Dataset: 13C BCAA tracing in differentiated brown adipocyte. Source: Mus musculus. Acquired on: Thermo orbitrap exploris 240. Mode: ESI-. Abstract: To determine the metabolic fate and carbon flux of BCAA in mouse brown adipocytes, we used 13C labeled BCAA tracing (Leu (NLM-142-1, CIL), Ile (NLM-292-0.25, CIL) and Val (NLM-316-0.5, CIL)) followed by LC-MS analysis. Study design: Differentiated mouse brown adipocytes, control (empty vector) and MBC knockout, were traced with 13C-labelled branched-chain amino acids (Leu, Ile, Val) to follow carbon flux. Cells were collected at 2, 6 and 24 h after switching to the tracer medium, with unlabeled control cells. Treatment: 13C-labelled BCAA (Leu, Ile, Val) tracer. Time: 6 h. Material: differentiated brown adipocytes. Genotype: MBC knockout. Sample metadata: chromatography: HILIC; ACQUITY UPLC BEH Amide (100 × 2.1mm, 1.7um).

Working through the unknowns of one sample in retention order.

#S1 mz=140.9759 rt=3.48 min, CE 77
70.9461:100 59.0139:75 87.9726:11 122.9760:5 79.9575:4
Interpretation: Likely inorganic or metal-containing ion. (p = 0.80)

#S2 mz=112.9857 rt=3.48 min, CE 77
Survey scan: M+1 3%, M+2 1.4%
68.9958:100[CF3- (loss of CO2)] 112.9854:13[C2F3O2- precursor] 41.0033:6 40.0193:3 41.9986:3 84.9931:2
Interpretation: Likely Trifluoroacetic acid, O=C(O)C(F)(F)F (C2HF3O2, [M-H]-). (p = 0.82).
Ranked candidates for C2HF3O2 [M-H]-: Trifluoroacetic acid, O=C(O)C(F)(F)F: 0.82 | other: 0.18

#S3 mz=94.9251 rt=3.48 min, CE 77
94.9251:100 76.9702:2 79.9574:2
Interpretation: Likely inorganic or metal-containing ion. A better scan would help confirm this. (p = 0.78)

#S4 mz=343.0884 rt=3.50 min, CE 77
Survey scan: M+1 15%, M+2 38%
229.1348:100[C14H17N2O-] 233.0933:43[C12H13N2O3-] 98.0248:43[C4H4NO2-] 307.1127:27[C15H19N2O3S- (loss of HCl)] 70.9462:20 116.0043:12 115.0513:11[C4H7N2O2-] 137.0722:10[C7H9N2O-] 72.9431:10 126.0788:6 68.0348:6 72.0046:5 173.2256:5 128.1632:5
Interpretation: Likely benzylpenilloic acid, CC1(C)SC(CNC(=O)Cc2ccccc2)NC1C(=O)O (C15H20N2O3S, [M+Cl]-). This ion alone may not settle the call. (p = 0.72)

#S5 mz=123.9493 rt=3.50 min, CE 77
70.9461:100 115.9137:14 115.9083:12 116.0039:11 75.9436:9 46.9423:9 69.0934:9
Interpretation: Likely inorganic or metal-containing ion. (p = 0.65)

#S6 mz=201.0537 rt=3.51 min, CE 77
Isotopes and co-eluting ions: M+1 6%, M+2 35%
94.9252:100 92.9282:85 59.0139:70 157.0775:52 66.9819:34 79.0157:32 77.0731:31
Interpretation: Ion formula probably C6H14ClO5-. This ion alone may not settle the call. Much of the strong signal is not assigned to this ion.

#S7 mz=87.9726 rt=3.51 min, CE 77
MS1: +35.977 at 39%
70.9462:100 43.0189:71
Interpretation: Likely inorganic or metal-containing ion. A better scan would help confirm this. (p = 0.78)

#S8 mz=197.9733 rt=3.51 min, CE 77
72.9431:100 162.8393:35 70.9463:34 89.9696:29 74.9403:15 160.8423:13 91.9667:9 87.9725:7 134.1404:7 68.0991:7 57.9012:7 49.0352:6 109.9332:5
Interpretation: Likely inorganic or metal-containing ion. (p = 0.80)
